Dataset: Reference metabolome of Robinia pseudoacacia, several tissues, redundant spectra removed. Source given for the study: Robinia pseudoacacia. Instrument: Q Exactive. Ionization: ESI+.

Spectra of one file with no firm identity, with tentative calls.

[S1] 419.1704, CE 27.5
5-25% at m/z 401.1591 [C22H25O7+ loss of H2O] 269.0813 [C16H13O4+ loss of C6H14O4] 257.0704 217.0873 177.0545 [C10H9O3+] 107.0496 [C7H7O+] 55.0187 [C3H3O+].
25-60% at m/z 287.0555 [C15H11O6+ loss of C7H16O2] 209.0809 [C11H13O4+] 191.0704 [C11H11O3+] 181.0497 [C9H9O4+].
>60% at m/z 330.1099 [C18H18O6+•] 315.0865 [C17H15O6+ loss of C5H12O2] 167.0706 [C9H11O3+].
-> Likely syringaresinol, COc1cc(C2OCC3C(c4cc(OC)c(O)c(OC)c4)OCC23)cc(OC)c1O or a close isomer (C22H26O8, [M+H]+). (p = 0.77).
Chance of each structure for C22H26O8 [M+H]+: 0.48 syringaresinol, COc1cc(C2OCC3C(c4cc(OC)c(O)c(OC)c4)OCC23)cc(OC)c1O; 0.52 other

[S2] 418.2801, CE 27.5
5-25% at m/z 107.0860 [C8H11+].
25-60% at m/z 349.2388 229.1437 [C12H21O4+ loss of C9H19NO3] 119.0859 [C9H11+] 109.1016 [C8H13+] 105.0705 [C8H9+] 95.0862 [C7H11+] 93.0705 [C7H9+] 91.0549 [C7H7+] 79.0550 [C6H7+] 69.0707 [C5H9+] 55.0552 [C4H7+].
>60% at m/z 81.0707 [C6H9+] 67.0551 [C5H7+].
-> Likely formula C21H36O7 ([M+NH4]+, ion C21H40NO7+). (p = 0.82)

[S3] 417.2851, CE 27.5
25-60% at m/z 343.2484 [C19H35O5+ loss of C3H6O2] 325.2376 [C19H33O4+ loss of C3H8O3] 121.1016 [C9H13+] 109.1017 [C8H13+] 97.1019 [C7H13+] 95.0862 [C7H11+] 93.0705 [C7H9+] 83.0863 [C6H11+] 81.0706 [C6H9+] 69.0708 [C5H9+] 67.0551 [C5H7+] 55.0552 [C4H7+].
>60% at m/z 417.2852 [precursor] 287.2219 [C16H31O4+ loss of C6H10O3].
-> Tentative composition C22H41O7+.

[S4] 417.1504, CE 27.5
<5% at m/z 183.0764 158.0271 147.0553 147.0438 84.0815 76.0221.
5-25% at m/z 193.0638 166.0739 148.0632 119.0607 [C7H7N2+] 97.0654 [C6H9O+].
25-60% at m/z 165.0661 [C8H9N2O2+] 149.0711 [C8H9N2O+].
>60% at m/z 255.0977 [C11H15N2O5+ loss of C6H10O5].
-> Tentative composition C17H25N2O10+. (p = 0.51)

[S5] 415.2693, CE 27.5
5-25% at m/z 219.2109 [C16H27+ loss of C6H12O7] 97.1017 [C7H13+] 95.0861 [C7H11+] 93.0705 [C7H9+] 87.0084 [C3H3O3+] 67.0551 [C5H7+].
25-60% at m/z 415.2691 [precursor] 255.2320 [C16H31O2+ loss of C6H8O5] 237.2215 [C16H29O+ loss of C6H10O6] 83.0862 [C6H11+] 81.0706 [C6H9+] 69.0707 [C5H9+] 55.0552 [C4H7+].
>60% at m/z 119.0859 [C9H11+].
-> Likely formula C22H38O7 ([M+H]+, ion C22H39O7+). (p = 0.75)

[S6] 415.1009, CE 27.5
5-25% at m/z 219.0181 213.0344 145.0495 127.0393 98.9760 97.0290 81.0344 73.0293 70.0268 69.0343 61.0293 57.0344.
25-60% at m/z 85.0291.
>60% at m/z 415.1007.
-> Fragments with one fitting formula: 127.0393 C6H7O3+, 97.0290 C5H5O2+, 85.0291 C4H5O2+. No confident formula. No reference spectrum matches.

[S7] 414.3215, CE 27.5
5-25% at m/z 277.2159 135.1170 [C10H15+] 121.1015 [C9H13+] 119.0859 [C9H11+] 107.0858 [C8H11+] 95.0861 [C7H11+] 93.0705 [C7H9+] 91.0545 [C7H7+] 81.0705 [C6H9+] 79.0548 [C6H7+] 71.0863 [C5H11+] 67.0550 [C5H7+].
25-60% at m/z 179.1434 [C12H19O+].
>60% at m/z 351.2532 [C21H35O4+ loss of C2H9NO].
-> Likely formula C23H40O5 ([M+NH4]+, ion C23H44NO5+). (p = 0.86)

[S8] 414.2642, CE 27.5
5-25% at m/z 221.1536 [C14H21O2+ loss of C11H15NO2] 157.1014 [C12H13+] 147.1171 [C11H15+] 145.1012 [C11H13+] 133.1016 [C10H13+] 128.0708 [C6H10NO2+] 119.0859 [C9H11+] 105.0705 [C8H9+] 91.0549 [C7H7+] 81.0706 [C6H9+].
25-60% at m/z 168.1024 [C9H14NO2+] 131.0858 [C10H11+] 70.0660 [C4H8N+].
>60% at m/z 414.2643 [precursor].
-> Likely formula C25H35NO4 ([M+H]+, ion C25H36NO4+). (p = 0.75)

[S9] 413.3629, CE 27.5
5-25% at m/z 395.3530 [C25H47O3+ loss of H2O] 321.3159 [C22H41O+ loss of C3H8O3] 109.1016 [C8H13+] 97.1017 [C7H13+] 95.0862 [C7H11+] 81.0706 [C6H9+] 71.0864 [C5H11+] 67.0551 [C5H7+] 57.0344 [C3H5O+].
25-60% at m/z 83.0863 [C6H11+] 69.0708 [C5H9+] 57.0708 [C4H9+] 55.0552 [C4H7+].
>60% at m/z 413.3629 [precursor].
-> Ion formula C25H49O4+; adduct and structure open. (p = 1.00)

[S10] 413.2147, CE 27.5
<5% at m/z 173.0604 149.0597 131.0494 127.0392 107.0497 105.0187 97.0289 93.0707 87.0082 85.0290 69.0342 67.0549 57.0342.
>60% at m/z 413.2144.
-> Fragments with one fitting formula: 127.0392 C6H7O3+, 107.0497 C7H7O+, 105.0187 C3H5O4+, 97.0289 C5H5O2+, 87.0082 C3H3O3+, 85.0290 C4H5O2+, 69.0342 C4H5O+, 67.0549 C5H7+. No confident formula. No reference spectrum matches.

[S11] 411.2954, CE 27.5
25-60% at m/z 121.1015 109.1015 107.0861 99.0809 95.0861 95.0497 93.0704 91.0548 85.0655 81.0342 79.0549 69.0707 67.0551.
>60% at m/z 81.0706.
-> Ranked ion formulas (unconfirmed): C20H43O8+ (86% of fragment height). The first would be C20H42O8 as [M+H]+. Under C20H43O8+: main product ions: 121.1015 C9H13+, 109.1015 C8H13+, 107.0861 C8H11+, 99.0809 C6H11O+, 95.0861 C7H11+, 95.0497 C6H7O+, 93.0704 C7H9+, 91.0548 C7H7+, 85.0655 C5H9O+, 81.0706 C6H9+, 81.0342 C5H5O+, 79.0549 C6H7+, 69.0707 C5H9+, 67.0551 C5H7+. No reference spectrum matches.

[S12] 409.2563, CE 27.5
<5% at m/z 295.1515 [C14H24NaO5+ loss of C7H14O] 173.1173 [C9H17O3+] 135.1170 [C10H15+] 109.1019 [C8H13+] 107.0861 [C8H11+] 105.0702 [C8H9+] 95.0861 [C7H11+] 93.0705 [C7H9+] 91.0547 [C7H7+] 81.0705 [C6H9+] 79.0549 [C6H7+] 67.0551 [C5H7+] 55.0551 [C4H7+].
>60% at m/z 409.2564 [precursor].
-> Likely formula C21H38O6 ([M+Na]+, ion C21H38NaO6+). (p = 0.88)

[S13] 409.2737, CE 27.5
25-60% at m/z 409.2733 [precursor] 175.1124 [C12H15O+] 147.1171 [C11H15+] 145.1015 [C11H13+] 131.0859 [C10H11+] 95.0861 [C7H11+] 95.0498 [C6H7O+] 93.0705 [C7H9+] 91.0549 [C7H7+] 81.0706 [C6H9+] 67.0551 [C5H7+].
>60% at m/z 221.1537 [C14H21O2+ loss of C13H16O] 119.0859 [C9H11+] 105.0704 [C8H9+].
-> Likely formula C27H36O3 ([M+H]+, ion C27H37O3+). (p = 0.80).
Chance of each structure for C27H36O3 [M+H]+: 0.23 Apo-10'-violaxanthal, CC(C=CC=O)=CC=CC=C(C)C=CC=C(C)C=CC12OC1(C)CC(O)CC2(C)C; 0.05 CC(C=CC=O)=CC=CC=C(C)C=CC=C(C)C1C=C2C(C)(C)CC(O)CC2(C)O1 (in silico); 0.03 CC(=O)CCCC(C)(C)C(=O)C=CC(C)=CC=CC(C)=CC=CC=C(C)C=CC=O; 0.69 other

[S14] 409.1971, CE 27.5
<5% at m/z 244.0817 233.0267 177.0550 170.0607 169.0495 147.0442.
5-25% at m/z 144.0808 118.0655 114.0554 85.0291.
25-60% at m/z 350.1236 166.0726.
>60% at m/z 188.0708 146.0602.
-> Precursor loses C3H9N to 350.1236. Fragments with one fitting formula: 166.0726 C6H8N5O+, 144.0808 C10H10N+, 118.0655 C8H8N+, 114.0554 C5H8NO2+, 85.0291 C4H5O2+. Ranked ion formulas (unconfirmed): C20H29N2O7+ (78% of fragment height). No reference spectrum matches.

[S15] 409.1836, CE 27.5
<5% at m/z 247.1307 [C13H20NaO3+ loss of C6H10O5] 212.1726 211.1696 [C13H23O2+ loss of C6H7NaO6] 175.1485 [C13H19+] 143.1432 [C9H19O+] 127.0393 [C6H7O3+] 107.0108 [C4H4NaO2+] 85.0291 [C4H5O2+] 83.0864 [C6H11+] 81.0706 [C6H9+] 69.0708 [C5H9+] 69.0344 [C4H5O+] 55.0550 [C4H7+].
>60% at m/z 409.1836 [precursor].
-> Tentative composition C19H30NaO8+. (p = 0.79)

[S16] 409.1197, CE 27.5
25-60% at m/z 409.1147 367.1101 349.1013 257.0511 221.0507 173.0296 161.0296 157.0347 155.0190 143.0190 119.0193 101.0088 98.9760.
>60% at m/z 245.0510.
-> Precursor loses C2H2O to 367.1101. No confident formula. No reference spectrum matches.

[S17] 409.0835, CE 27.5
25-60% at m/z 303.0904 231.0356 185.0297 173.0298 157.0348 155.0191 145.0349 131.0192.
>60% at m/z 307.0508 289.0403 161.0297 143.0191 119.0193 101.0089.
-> No confident formula. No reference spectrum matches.

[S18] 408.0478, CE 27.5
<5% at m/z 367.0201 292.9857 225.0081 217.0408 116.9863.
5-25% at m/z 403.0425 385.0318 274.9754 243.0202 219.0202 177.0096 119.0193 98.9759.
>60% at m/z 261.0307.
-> No confident formula. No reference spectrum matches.

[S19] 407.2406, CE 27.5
<5% at m/z 389.2293 309.1679 291.1559 257.0813 169.0472 107.0857 105.0700 93.0704 91.0548 81.0706 67.0551 55.0551.
25-60% at m/z 407.2404 [precursor].
>60% at m/z 321.1675 [C16H26NaO5+ loss of C5H10O].
-> Likely formula C21H36O6 ([M+Na]+, ion C21H36NaO6+). (p = 0.87)

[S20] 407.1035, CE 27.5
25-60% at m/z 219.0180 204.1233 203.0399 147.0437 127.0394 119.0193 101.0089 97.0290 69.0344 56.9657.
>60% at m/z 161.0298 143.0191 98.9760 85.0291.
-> Fragments with one fitting formula: 127.0394 C6H7O3+, 97.0290 C5H5O2+, 85.0291 C4H5O2+. No confident formula. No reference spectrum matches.

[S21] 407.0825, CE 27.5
5-25% at m/z 327.0722 [C14H15O9+ loss of CH4O4] 273.0604 [C11H13O8+ loss of C4H6O5] 189.0397 [C7H9O6+] 169.0497 [C8H9O4+] 141.0182 [C6H5O4+] 99.0447 [C5H7O2+].
25-60% at m/z 109.0289 [C6H5O2+] 107.0497 [C7H7O+] 97.0290 [C5H5O2+] 87.0083 [C3H3O3+] 81.0343 [C5H5O+] 69.0344 [C4H5O+].
>60% at m/z 127.0393 [C6H7O3+] 85.0291 [C4H5O2+].
-> Tentative composition C15H19O13+. (p = 0.85)

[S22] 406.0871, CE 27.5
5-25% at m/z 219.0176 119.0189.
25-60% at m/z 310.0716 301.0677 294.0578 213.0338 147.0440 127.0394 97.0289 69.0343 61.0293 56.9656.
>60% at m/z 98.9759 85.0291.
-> Fragments with one fitting formula: 127.0394 C6H7O3+, 97.0289 C5H5O2+, 85.0291 C4H5O2+. No confident formula. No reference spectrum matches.

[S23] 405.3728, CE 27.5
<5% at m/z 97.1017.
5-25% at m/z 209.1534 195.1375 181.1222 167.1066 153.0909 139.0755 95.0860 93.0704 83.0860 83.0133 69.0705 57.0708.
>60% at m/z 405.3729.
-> Fragments with one fitting formula: 97.1017 C7H13+, 95.0860 C7H11+, 93.0704 C7H9+, 83.0860 C6H11+, 83.0133 C4H3O2+, 69.0705 C5H9+. No confident formula. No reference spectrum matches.

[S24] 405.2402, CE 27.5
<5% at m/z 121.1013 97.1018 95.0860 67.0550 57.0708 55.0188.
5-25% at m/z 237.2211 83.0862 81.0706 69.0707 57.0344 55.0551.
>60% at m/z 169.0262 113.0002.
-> Fragments with one fitting formula: 83.0862 C6H11+. Ranked ion formulas (unconfirmed): C20H38O6P+ (66% of fragment height). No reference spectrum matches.

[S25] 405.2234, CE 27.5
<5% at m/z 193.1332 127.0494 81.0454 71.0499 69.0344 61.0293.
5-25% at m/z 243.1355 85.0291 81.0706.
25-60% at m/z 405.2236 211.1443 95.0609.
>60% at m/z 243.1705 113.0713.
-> Precursor loses C6H10O5 to 243.1705. Ranked ion formulas (unconfirmed): C18H33N2O8+ (72% of fragment height). Under C18H33N2O8+: main product ions: 243.1705 C12H23N2O3+, 211.1443 C11H19N2O2+, 113.0713 C5H9N2O+, 95.0609 C5H7N2+, 85.0291 C4H5O2+, 81.0706 C6H9+. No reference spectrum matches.

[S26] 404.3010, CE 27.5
5-25% at m/z 149.1326 [C11H17+] 105.0705 [C8H9+] 95.0862 [C7H11+] 91.0550 [C7H7+] 69.0707 [C5H9+].
25-60% at m/z 351.2526 [C21H35O4+ loss of 2 H2O + NH3] 277.2166 [C18H29O2+ loss of C3H13NO4] 107.0860 [C8H11+] 93.0705 [C7H9+] 79.0550 [C6H7+] 67.0551 [C5H7+] 55.0552 [C4H7+].
>60% at m/z 269.1750 81.0706 [C6H9+].
-> Likely formula C21H38O6 ([M+NH4]+, ion C21H42NO6+). (p = 0.96)

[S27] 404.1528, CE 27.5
<5% at m/z 333.1133 305.1086 275.0988 [C8H19O10+ loss of C7H8NNa] 260.0987 [C7H18NO9+ loss of C8H9NaO] 257.0879 [C8H17O9+ loss of C7H10NNaO] 242.1005 [C9H17NNaO5+ loss of C6H10O5] 224.0897 [C9H15NNaO4+ loss of C6H12O6] 221.0515 220.1038 202.0922 177.0553 [C10H9O3+] 85.0292 [C4H5O2+].
5-25% at m/z 287.1104 [C11H20NaO7+ loss of C4H7NO3].
>60% at m/z 404.1524 [precursor].
-> Likely formula C15H27NO10 ([M+Na]+, ion C15H27NNaO10+). (p = 0.87).
Chance of each structure for C15H27NO10 [M+Na]+: 0.18 CC(C)(COC1OC(CO)C(O)C(O)C1O)C(O)C(=O)NCCC(=O)O; 0.82 other

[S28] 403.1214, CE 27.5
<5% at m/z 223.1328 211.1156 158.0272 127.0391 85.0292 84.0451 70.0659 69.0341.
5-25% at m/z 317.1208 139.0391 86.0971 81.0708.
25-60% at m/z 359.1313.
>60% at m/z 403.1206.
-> Precursor loses CO2 to 359.1313, C3H2O3 to 317.1208. Fragments with one fitting formula: 139.0391 C7H7O3+, 127.0391 C6H7O3+, 86.0971 C5H12N+, 84.0451 C4H6NO+, 69.0341 C4H5O+. Commonly read as 86.0971 (leucine or isoleucine immonium), though other structures fit. No confident formula. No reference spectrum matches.

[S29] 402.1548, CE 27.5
<5% at m/z 240.0865 234.1133 181.0497 [C9H9O4+] 159.0444 149.0601 147.0443 135.0442 124.0397.
5-25% at m/z 345.0965 [C18H17O7+ loss of C3H7N] 163.0392 [C9H7O3+] 139.0391 [C7H7O3+].
25-60% at m/z 402.1550 [precursor] 177.0548 [C10H9O3+].
>60% at m/z 70.0660 [C4H8N+].
-> Tentative composition C21H24NO7+. (p = 0.65).
Chance of each structure for C21H23NO7 [M+H]+: 0.11 Oc1cc(C2Oc3c(c(O)cc(O)c3C3CCN3C3CC3)CC2O)cc(O)c1O (in silico); 0.89 other
